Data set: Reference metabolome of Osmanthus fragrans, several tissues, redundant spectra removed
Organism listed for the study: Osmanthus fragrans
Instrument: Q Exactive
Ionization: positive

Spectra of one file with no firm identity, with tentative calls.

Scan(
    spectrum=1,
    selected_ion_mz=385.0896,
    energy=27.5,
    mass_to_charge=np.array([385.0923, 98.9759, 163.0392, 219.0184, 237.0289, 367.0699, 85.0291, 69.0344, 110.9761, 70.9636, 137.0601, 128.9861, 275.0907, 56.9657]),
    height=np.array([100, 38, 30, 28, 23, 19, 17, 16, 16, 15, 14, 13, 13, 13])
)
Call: Best ion formula, uncertain: C18H18NaO8+.

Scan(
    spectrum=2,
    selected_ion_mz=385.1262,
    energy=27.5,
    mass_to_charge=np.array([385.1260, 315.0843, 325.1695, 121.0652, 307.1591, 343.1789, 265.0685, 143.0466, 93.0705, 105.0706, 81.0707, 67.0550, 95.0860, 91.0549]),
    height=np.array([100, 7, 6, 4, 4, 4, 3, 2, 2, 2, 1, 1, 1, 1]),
    assignment=["precursor", "C15H16NaO6+ (C4H6O lost)", "", "C8H9O+", "", "", "C11H14NaO6+ (C8H8O lost)", "C8H8NaO+", "C7H9+", "C8H9+", "C6H9+", "C5H7+", "C7H11+", "C7H7+"]
)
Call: Best ion formula, uncertain: C19H22NaO7+. Confidence 0.82.

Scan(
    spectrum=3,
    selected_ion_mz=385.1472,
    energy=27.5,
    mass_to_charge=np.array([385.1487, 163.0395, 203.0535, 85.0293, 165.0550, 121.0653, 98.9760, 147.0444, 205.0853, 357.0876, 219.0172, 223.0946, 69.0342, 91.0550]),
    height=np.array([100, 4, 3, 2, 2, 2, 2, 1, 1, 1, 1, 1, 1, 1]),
    assignment=["precursor", "C9H7O3+", "C6H12NaO6+ (C10H14O3 lost)", "C4H5O2+", "C9H9O3+", "C8H9O+", "", "C9H7O2+", "", "", "", "C10H16NaO4+ (C6H10O5 lost)", "C4H5O+", "C7H7+"]
)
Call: Best ion formula, uncertain: C16H26NaO9+. Confidence 0.85.

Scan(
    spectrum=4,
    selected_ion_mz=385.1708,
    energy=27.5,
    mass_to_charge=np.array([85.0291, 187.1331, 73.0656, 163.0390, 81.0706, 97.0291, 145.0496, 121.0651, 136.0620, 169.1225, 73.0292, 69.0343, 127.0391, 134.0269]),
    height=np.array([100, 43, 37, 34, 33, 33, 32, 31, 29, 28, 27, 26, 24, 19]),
    assignment=["C4H5O2+", "C10H19O3+ (C5H10O8 lost)", "C4H9O+", "C9H7O3+", "C6H9+", "C5H5O2+", "C6H9O4+", "C8H9O+", "", "C10H17O2+", "C3H5O2+", "C4H5O+", "C6H7O3+", ""]
)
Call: Best ion formula, uncertain: C15H29O11+. Confidence 0.59.
Chance of each structure for C15H28O11 [M+H]+: CCCOC1OC(CO)C(OC2OC(CO)C(O)C(O)C2O)C(O)C1O: 19%; CCCOC1OC(COC2OC(CO)C(O)C(O)C2O)C(O)C(O)C1O: 8%; 1,3,3'-tri-O-methyl-4alpha-mannobiose, COC1OC(CO)C(OC2OC(CO)C(O)C(OC)C2O)C(OC)C1O: 3%; none of these: 70%

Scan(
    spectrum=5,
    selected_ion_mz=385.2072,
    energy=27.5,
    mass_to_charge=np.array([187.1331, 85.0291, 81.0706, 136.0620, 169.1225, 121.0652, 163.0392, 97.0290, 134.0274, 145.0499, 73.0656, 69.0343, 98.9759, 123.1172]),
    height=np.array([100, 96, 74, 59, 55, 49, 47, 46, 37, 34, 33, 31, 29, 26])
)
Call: Small ions: 169.1225 C10H17O2+, 145.0499 C6H9O4+, 136.0620 C5H6N5+, 123.1172 C9H15+, 121.0652 C8H9O+, 97.0290 C5H5O2+, 85.0291 C4H5O2+, 81.0706 C6H9+.

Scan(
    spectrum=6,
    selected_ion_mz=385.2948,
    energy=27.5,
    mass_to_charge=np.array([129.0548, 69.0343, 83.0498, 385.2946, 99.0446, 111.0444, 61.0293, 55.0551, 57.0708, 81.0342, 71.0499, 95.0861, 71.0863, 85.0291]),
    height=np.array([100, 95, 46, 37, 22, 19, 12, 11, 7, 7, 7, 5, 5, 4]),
    assignment=["C6H9O3+", "C4H5O+", "C5H7O+", "precursor", "C5H7O2+", "C6H7O2+", "C2H5O2+", "C4H7+", "C4H9+", "C5H5O+", "C4H7O+", "C7H11+", "C5H11+", "C4H5O2+"]
)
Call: [M+H-H2O]+ of C22H42O6; a weak lead is Span 40, CCCCCCCCCCCCCCCC(=O)OCC(O)C1OCC(O)C1O or something close to it. Likely class: Fatty Acyls. Confidence 0.64.
Chance of each structure: Span 40, CCCCCCCCCCCCCCCC(=O)OCC(O)C1OCC(O)C1O as [M+H-H2O]+: 64%; CCCCCCCCCCCCCCCC(=O)OC1COC2C(O)COC12 as [M+H]+: 18%; none of these: 18%

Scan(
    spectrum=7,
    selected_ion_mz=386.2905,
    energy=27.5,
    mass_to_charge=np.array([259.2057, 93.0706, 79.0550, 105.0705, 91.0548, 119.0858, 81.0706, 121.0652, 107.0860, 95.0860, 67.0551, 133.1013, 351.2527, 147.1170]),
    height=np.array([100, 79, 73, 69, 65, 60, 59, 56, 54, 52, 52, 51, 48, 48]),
    assignment=["C18H27O+ (C3H13NO4 lost)", "C7H9+", "C6H7+", "C8H9+", "C7H7+", "C9H11+", "C6H9+", "C8H9O+", "C8H11+", "C7H11+", "C5H7+", "C10H13+", "C21H35O4+ (H2O + NH3 lost)", "C11H15+"]
)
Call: Tentatively the lipid MG 18:3;O (C21H36O5, [M+NH4]+). Confidence 0.55.

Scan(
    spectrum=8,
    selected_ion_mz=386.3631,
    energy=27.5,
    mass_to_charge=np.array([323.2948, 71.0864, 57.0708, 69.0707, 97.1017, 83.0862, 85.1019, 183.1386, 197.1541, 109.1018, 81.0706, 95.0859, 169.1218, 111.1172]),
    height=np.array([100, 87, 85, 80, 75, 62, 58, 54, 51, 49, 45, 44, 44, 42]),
    assignment=["C21H39O2+ (C2H9NO lost)", "C5H11+", "C4H9+", "C5H9+", "C7H13+", "C6H11+", "C6H13+", "C11H19O2+", "C12H21O2+ (C11H27NO lost)", "C8H13+", "C6H9+", "C7H11+", "C10H17O2+", "C8H15+"]
)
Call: C23H48NO3+; most likely C23H44O3 as [M+NH4]+. No structure assigned. Confidence 0.78.
